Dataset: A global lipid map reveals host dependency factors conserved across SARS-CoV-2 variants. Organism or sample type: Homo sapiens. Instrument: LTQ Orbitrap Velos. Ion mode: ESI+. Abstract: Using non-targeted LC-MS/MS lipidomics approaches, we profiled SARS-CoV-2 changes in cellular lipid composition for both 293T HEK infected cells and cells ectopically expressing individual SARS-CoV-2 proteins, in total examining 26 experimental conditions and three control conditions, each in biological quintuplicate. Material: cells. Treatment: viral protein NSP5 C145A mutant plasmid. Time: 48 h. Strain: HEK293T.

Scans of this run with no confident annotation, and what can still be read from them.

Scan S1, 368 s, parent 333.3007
97.1015 48 C7H13+
107.0706 143 C4H11O3+
133.0864 631
151.0970 999 C6H15O4+
Annotation: Tentatively 2-[2-(2-tridecoxyethoxy)ethoxy]ethanol, CCCCCCCCCCCCCOCCOCCOCCO or a related isomer (C19H40O4, [M+H]+). Estimated probability 0.51.
Possible structures for C19H40O4 [M+H]+ (probability): 2-[2-(2-tridecoxyethoxy)ethoxy]ethanol, CCCCCCCCCCCCCOCCOCCOCCO (0.34); 2-[2-[2-(11-methyldodecoxy)ethoxy]ethoxy]ethanol, CC(C)CCCCCCCCCCOCCOCCOCCO (0.08); none of these (0.58)

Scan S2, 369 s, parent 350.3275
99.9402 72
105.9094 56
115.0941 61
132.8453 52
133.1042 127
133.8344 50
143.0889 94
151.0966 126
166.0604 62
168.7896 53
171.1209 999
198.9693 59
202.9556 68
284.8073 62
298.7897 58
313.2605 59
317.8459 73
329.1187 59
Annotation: Tentative composition C19H44NO4+. Another ion of the same compound would help confirm this. Some main peaks are unassigned, so the spectrum may be mixed.

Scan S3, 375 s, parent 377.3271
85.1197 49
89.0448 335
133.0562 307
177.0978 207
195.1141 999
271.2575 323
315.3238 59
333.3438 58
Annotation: The ion is C21H45O5+. This scan alone may not settle the call. Some main peaks are unassigned, so the spectrum may be mixed.

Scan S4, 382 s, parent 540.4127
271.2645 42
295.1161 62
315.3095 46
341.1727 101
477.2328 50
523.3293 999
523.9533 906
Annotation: The ion is C27H58NO9+. This scan alone may not settle the call. Some main peaks are unassigned, so the spectrum may be mixed.

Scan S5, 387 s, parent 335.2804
107.0707 111 C4H11O3+
133.0865 999
151.0971 149 C6H15O4+
177.1129 169
195.1235 463 C8H19O5+
335.2794 59 C18H39O5+ (precursor)
Annotation: Tentatively 2-[2-[2-(2-decoxyethoxy)ethoxy]ethoxy]ethanol, CCCCCCCCCCOCCOCCOCCOCCO or a related isomer (C18H38O5, [M+H]+). Likely class: Organooxygen compounds. Estimated probability 0.63.
Possible structures for C18H38O5 [M+H]+ (probability): 2-[2-[2-(2-decoxyethoxy)ethoxy]ethoxy]ethanol, CCCCCCCCCCOCCOCCOCCOCCO (0.63); 2-[2-[2-[2-(8-methylnonoxy)ethoxy]ethoxy]ethoxy]ethanol, CC(C)CCCCCCCOCCOCCOCCOCCO (0.05); none of these (0.32)

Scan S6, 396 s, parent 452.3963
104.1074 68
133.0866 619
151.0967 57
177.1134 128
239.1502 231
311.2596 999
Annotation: The ion is C24H54NO6+.

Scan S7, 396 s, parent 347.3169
97.1011 42 C7H13+
107.0707 163 C4H11O3+
133.0865 614
151.0971 999 C6H15O4+
311.3086 93
Annotation: Tentatively 2-[2-(2-tetradecoxyethoxy)ethoxy]ethanol, CCCCCCCCCCCCCCOCCOCCOCCO or a related isomer (C20H42O4, [M+H]+). Likely class: Organooxygen compounds. Estimated probability 0.52.
Possible structures for C20H42O4 [M+H]+ (probability): 2-[2-(2-tetradecoxyethoxy)ethoxy]ethanol, CCCCCCCCCCCCCCOCCOCCOCCO (0.41); none of these (0.59)

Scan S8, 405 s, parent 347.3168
97.1015 60 C7H13+
107.0706 140 C4H11O3+
133.0865 637
151.0972 999 C6H15O4+
Annotation: Tentatively 2-[2-(2-tetradecoxyethoxy)ethoxy]ethanol, CCCCCCCCCCCCCCOCCOCCOCCO or a related isomer (C20H42O4, [M+H]+). Likely class: Organooxygen compounds. Estimated probability 0.52.
Possible structures for C20H42O4 [M+H]+ (probability): 2-[2-(2-tetradecoxyethoxy)ethoxy]ethanol, CCCCCCCCCCCCCCOCCOCCOCCO (0.41); none of these (0.59)
